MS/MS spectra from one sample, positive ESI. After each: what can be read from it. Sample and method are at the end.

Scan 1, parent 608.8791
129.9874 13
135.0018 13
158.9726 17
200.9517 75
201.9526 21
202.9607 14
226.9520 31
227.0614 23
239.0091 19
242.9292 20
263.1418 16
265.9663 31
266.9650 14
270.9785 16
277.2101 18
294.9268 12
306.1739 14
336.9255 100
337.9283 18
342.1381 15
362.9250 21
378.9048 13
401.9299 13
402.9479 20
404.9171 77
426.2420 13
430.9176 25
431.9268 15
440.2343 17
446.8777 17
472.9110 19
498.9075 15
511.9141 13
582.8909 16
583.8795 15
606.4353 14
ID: Likely inorganic or metal-containing ion. A better scan would help confirm this. Retention time: 782 s.

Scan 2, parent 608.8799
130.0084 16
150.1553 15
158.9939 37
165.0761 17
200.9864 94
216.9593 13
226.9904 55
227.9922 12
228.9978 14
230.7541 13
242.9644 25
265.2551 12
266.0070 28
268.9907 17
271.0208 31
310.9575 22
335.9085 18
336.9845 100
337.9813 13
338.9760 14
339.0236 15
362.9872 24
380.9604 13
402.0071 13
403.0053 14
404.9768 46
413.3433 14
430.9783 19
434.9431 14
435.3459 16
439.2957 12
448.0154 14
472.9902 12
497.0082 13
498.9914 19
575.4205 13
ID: Likely inorganic or metal-containing ion. A better scan would help confirm this. Retention time: 783 s.

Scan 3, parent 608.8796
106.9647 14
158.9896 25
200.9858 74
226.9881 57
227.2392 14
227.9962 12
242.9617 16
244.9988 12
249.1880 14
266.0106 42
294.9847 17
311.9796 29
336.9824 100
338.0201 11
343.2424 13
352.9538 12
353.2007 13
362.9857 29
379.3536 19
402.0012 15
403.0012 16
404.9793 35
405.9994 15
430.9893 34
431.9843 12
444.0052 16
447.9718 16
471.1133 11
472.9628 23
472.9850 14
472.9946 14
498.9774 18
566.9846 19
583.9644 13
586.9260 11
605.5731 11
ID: Likely inorganic or metal-containing ion. A better scan would help confirm this. Retention time: 784 s.

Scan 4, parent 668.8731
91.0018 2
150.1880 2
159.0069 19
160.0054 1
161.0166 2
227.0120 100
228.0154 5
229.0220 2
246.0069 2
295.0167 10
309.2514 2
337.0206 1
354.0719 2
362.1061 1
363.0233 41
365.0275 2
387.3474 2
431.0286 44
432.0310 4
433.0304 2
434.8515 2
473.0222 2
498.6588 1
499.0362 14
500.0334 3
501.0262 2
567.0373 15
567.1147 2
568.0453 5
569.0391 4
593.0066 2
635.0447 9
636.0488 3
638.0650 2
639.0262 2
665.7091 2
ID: Likely inorganic or metal-containing ion. A better scan would help confirm this. Retention time: 788 s.

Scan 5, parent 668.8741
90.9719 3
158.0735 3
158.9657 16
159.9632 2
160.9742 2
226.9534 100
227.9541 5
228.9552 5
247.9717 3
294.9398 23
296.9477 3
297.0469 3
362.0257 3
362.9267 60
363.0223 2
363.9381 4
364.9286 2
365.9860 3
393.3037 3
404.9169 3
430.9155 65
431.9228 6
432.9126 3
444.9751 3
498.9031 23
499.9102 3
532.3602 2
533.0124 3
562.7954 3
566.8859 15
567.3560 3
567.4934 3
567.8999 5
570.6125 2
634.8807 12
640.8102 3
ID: Likely inorganic or metal-containing ion. Retention time: 790 s.

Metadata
Organism listed for the study: Scleractinia
MS platform: maXis
Preparation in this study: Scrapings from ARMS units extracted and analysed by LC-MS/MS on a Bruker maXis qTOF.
Sample: method: maXis qTOF LC-MS; setting: coral reef with pH gradient, Papua New Guinea; material: ARMS unit scrapings
Data set: Papua New Guinea pH gradient ARMS
